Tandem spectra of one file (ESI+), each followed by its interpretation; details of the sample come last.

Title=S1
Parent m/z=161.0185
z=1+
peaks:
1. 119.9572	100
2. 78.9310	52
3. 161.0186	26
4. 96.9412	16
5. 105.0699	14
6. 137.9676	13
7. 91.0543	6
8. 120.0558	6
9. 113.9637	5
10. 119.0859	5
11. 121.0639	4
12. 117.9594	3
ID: Likely inorganic or metal-containing ion. Estimated probability 0.80. tR 23.7 min.

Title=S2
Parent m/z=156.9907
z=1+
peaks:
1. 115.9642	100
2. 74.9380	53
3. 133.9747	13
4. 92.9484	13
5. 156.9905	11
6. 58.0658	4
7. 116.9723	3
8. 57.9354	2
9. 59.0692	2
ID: Likely inorganic or metal-containing ion. Estimated probability 0.80. tR 23.8 min.

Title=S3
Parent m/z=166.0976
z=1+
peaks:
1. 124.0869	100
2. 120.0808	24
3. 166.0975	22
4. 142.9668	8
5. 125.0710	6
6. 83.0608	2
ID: C8H12N3O+; most likely C8H11N3O as [M+H]+. No structure assigned. Likely class: Organonitrogen compounds. Estimated probability 0.87. tR 23.7 min.
Peak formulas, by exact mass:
- 166.0975 C8H12N3O+ (precursor)
- 125.0710 C6H9N2O+ (C2H3N lost)
- 124.0869 C6H10N3+ (C2H2O lost)

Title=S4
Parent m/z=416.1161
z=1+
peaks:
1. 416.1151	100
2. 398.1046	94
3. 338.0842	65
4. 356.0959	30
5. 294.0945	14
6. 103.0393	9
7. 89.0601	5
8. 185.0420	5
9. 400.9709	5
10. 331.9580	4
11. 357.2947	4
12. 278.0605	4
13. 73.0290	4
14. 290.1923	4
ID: C15H23NNaO11+; most likely C15H23NO11 as [M+Na]+. No structure assigned. Estimated probability 0.94. tR 23.7 min.
Peak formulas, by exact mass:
- 416.1151 C15H23NNaO11+ (precursor)
- 356.0959 C13H19NNaO9+ (C2H4O2 lost)
- 338.0842 C13H17NNaO8+ (C2H6O3 lost)
- 294.0945 C12H17NNaO6+
- 185.0420 C6H10NaO5+
- 103.0393 C4H7O3+
- 89.0601 C4H9O2+
- 73.0290 C3H5O2+
Ranked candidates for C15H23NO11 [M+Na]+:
- 0.08 CC(=O)NC1C(O)CC(O)(C(=O)O)OC1C(O)C(COC(C)=O)OC(C)=O
- 0.08 CC(=O)NC1C(O)CC(O)(C(=O)O)OC1C(OC(C)=O)C(O)COC(C)=O
- 0.84 something else

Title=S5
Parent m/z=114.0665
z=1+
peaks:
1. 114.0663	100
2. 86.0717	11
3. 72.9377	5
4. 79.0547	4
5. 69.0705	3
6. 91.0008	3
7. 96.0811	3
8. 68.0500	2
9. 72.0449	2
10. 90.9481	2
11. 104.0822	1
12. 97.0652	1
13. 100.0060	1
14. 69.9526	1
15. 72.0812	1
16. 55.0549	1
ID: [M+H]+ of C4H7N3O; a weak lead is Creatinine, CN1CC(=O)NC1=N or something close to it. tR 23.7 min.

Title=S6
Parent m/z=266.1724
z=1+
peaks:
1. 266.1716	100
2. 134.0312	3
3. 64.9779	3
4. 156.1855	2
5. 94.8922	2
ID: Ion formula C13H25NNaO3+; adduct and structure open. Another ion of the same compound would help confirm this. tR 23.7 min.

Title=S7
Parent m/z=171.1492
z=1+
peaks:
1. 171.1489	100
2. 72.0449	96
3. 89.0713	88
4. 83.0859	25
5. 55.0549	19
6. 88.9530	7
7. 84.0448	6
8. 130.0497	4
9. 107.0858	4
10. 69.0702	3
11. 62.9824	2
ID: C9H19N2O+; most likely C9H18N2O as [M+H]+. No structure assigned. Estimated probability 0.89. tR 23.7 min.
Peak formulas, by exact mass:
- 171.1489 C9H19N2O+ (precursor)
- 89.0713 C3H9N2O+ (C6H10 lost)
- 84.0448 C4H6NO+ (C5H13N lost)
- 83.0859 C6H11+ (C3H8N2O lost)
- 72.0449 C3H6NO+ (C6H13N lost)
- 55.0549 C4H7+
Ranked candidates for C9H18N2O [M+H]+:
- 0.35 3-Cyclohexyl-1,1-dimethylurea, CN(C)C(=O)NC1CCCCC1
- 0.65 something else

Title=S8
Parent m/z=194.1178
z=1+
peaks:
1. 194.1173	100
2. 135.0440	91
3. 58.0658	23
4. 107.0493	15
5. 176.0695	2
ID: Tentatively (4-carboxyphenyl)methyl-trimethylazanium, C[N+](C)(C)Cc1ccc(C(=O)O)cc1 (C11H16NO2, [M]+). Estimated probability 0.58. tR 23.7 min.
Peak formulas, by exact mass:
- 194.1173 C11H16NO2+ (precursor)
- 135.0440 C8H7O2+ (C3H9N lost)
- 107.0493 C7H7O+ (C4H9NO lost)
- 58.0658 C3H8N+
Ranked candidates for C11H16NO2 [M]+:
- 0.58 (4-carboxyphenyl)methyl-trimethylazanium, C[N+](C)(C)Cc1ccc(C(=O)O)cc1
- 0.06 (3-carboxyphenyl)methyl-trimethylazanium, C[N+](C)(C)Cc1cccc(C(=O)O)c1
- 0.36 something else

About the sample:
Mass spectrometer: Q Exactive Plus
Run type: blank
Data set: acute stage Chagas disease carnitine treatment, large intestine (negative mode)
